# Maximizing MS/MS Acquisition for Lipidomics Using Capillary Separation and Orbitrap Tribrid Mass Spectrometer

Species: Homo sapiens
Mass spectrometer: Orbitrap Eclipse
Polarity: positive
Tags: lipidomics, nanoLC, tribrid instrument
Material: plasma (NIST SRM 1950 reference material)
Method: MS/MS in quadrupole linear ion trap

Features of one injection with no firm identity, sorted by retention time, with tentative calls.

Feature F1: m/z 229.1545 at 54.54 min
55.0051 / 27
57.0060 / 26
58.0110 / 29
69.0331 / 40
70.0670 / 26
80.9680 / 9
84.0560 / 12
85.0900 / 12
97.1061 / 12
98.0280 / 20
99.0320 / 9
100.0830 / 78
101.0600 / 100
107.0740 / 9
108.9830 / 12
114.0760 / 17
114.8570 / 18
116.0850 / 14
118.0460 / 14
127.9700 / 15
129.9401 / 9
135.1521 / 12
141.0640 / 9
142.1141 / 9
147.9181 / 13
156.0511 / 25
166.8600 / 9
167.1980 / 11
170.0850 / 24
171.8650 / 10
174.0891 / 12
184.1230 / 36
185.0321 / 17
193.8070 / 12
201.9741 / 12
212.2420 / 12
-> Tentative composition C11H21N2O3+. Much of the strong signal is not assigned to this ion.

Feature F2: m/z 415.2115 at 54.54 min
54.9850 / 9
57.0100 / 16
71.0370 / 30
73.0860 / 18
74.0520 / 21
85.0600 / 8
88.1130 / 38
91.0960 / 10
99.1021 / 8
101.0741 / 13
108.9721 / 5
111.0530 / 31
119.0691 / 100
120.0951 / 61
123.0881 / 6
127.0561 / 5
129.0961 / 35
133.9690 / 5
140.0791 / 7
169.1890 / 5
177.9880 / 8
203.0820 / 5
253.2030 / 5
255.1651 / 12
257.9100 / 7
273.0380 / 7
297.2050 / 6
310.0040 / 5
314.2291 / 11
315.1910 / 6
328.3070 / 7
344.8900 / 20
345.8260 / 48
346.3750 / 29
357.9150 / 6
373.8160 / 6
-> Tentative composition C24H31O6+. Much of the strong signal is not assigned to this ion.

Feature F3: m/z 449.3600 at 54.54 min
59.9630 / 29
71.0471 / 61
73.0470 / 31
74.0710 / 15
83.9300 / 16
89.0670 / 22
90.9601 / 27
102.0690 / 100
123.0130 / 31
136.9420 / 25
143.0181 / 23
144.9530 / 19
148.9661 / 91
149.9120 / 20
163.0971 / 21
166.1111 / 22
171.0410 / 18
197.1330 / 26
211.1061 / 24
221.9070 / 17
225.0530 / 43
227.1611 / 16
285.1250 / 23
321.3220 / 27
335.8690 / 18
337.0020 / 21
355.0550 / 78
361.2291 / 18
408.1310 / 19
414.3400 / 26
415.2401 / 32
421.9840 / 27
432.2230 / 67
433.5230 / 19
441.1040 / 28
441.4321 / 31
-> Composition C26H50NaO4+; not identified further. Another ion of the same compound would help confirm this. Much of the strong signal is not assigned to this ion.

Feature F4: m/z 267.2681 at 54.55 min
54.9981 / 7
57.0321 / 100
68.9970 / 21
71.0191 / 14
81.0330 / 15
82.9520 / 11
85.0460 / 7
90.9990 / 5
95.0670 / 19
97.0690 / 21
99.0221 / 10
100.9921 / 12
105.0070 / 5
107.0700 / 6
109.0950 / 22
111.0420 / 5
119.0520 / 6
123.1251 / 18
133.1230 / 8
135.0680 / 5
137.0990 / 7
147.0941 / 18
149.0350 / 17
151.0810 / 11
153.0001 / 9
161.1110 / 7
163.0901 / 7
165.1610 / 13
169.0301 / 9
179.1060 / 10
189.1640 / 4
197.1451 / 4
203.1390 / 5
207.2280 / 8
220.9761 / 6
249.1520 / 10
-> Tentative composition C18H35O+. Much of the strong signal is not assigned to this ion.

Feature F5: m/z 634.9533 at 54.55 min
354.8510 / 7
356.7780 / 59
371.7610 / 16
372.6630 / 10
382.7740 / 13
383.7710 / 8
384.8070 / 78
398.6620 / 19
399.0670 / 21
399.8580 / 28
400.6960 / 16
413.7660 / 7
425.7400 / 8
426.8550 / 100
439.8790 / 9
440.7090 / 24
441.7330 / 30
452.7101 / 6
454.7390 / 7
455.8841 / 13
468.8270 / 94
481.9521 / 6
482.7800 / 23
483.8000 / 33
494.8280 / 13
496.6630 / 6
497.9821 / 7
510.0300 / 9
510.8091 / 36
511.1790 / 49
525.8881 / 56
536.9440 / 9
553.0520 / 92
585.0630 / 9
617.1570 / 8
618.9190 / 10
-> Reads as inorganic or metal-containing ion.

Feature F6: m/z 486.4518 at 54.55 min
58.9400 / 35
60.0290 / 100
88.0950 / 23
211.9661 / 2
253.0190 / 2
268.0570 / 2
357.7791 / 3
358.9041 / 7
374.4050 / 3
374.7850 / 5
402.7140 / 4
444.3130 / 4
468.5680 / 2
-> Tentative composition C29H60NO4+. Much of the strong signal is not assigned to this ion.

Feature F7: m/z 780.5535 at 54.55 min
86.0750 / 13
90.1141 / 2
146.9931 / 24
184.0000 / 100 (C3H7NO6P+)
389.2750 / 3
496.2461 / 2
535.5731 / 3
575.5720 / 19
597.5270 / 54 (C43H67N+•)
598.1720 / 4
671.0770 / 2
679.3470 / 4
679.6830 / 7
721.4280 / 18
743.4250 / 2
-> Probably PC 36:5, C44H78NO8P, as [M+H]+.

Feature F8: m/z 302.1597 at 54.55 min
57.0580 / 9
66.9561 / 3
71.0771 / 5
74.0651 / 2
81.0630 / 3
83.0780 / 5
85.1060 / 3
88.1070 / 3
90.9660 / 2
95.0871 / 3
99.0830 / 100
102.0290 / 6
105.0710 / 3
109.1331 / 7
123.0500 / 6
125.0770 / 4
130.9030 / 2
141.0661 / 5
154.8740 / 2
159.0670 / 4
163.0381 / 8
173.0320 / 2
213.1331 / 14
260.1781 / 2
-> Tentative composition C14H24NO6+. This scan alone may not settle the call. Much of the strong signal is not assigned to this ion.

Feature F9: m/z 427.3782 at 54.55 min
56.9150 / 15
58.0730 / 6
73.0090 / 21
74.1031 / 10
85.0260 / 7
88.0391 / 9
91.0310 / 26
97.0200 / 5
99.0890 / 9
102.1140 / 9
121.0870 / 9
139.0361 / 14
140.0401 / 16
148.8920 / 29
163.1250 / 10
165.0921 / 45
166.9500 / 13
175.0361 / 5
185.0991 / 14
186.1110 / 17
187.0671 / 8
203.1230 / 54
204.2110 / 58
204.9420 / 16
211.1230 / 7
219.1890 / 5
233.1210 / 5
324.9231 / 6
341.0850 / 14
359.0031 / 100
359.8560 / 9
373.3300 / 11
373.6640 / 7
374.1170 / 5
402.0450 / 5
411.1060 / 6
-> Tentative composition C26H51O4+. Much of the strong signal is not assigned to this ion.

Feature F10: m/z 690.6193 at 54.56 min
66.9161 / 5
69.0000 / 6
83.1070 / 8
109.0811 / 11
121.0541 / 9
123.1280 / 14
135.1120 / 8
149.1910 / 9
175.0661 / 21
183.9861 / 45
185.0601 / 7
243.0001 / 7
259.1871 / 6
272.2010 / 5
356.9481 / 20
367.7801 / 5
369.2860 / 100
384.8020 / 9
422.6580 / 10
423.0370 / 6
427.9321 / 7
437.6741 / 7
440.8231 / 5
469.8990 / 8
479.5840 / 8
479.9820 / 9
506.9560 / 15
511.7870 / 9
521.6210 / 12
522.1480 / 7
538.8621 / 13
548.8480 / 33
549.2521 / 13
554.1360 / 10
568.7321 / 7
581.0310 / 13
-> Tentative composition C47H80NO2+. This scan alone may not settle the call. Much of the strong signal is not assigned to this ion.

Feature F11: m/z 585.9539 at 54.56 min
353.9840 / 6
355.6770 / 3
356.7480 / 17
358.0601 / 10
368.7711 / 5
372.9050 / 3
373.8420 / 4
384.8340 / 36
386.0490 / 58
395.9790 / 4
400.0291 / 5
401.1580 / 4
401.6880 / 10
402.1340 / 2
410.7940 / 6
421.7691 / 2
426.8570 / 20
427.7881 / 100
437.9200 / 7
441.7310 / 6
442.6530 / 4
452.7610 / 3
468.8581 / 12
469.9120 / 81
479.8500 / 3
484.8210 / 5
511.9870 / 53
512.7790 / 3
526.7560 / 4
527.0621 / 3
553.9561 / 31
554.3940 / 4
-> Reads as inorganic or metal-containing ion.

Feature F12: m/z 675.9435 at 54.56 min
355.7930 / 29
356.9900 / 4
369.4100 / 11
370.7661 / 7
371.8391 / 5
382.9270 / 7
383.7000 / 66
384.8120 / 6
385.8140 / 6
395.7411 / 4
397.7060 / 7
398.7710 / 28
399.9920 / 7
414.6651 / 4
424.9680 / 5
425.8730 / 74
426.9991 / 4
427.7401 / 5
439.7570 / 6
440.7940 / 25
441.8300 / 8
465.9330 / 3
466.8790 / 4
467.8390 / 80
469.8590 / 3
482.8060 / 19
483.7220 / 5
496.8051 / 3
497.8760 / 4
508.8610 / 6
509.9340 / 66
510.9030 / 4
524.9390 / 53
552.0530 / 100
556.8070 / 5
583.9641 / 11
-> Reads as inorganic or metal-containing ion.

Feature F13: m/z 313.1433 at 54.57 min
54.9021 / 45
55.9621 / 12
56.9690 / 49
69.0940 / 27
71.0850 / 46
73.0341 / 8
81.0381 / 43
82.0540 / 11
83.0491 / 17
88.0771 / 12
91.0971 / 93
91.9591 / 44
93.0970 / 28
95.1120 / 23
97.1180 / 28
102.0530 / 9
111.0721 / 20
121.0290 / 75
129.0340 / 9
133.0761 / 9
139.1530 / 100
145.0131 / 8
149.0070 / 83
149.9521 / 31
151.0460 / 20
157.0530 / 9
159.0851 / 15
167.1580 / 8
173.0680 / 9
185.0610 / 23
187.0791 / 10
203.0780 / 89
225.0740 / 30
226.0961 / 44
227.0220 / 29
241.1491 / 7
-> Unknown.

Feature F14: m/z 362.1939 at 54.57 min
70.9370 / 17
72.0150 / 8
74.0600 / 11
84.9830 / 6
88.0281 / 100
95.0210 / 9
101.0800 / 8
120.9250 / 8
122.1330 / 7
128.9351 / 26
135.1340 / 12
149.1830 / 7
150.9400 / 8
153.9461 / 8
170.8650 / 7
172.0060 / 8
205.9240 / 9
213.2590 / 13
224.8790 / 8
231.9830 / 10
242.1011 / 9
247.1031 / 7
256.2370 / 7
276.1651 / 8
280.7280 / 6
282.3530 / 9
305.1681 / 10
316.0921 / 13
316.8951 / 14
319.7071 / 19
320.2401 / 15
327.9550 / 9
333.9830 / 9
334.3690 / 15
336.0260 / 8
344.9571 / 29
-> Tentative composition C18H29NNaO5+. Another ion of the same compound would help confirm this.

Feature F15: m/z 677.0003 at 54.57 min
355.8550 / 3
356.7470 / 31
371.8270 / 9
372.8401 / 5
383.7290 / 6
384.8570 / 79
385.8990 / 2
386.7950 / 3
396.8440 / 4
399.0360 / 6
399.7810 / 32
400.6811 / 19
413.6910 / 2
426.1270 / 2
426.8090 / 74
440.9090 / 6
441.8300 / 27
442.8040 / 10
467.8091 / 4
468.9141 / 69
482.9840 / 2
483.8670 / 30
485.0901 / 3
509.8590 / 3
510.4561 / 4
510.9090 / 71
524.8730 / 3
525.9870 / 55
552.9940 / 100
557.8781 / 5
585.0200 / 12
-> Reads as inorganic or metal-containing ion.
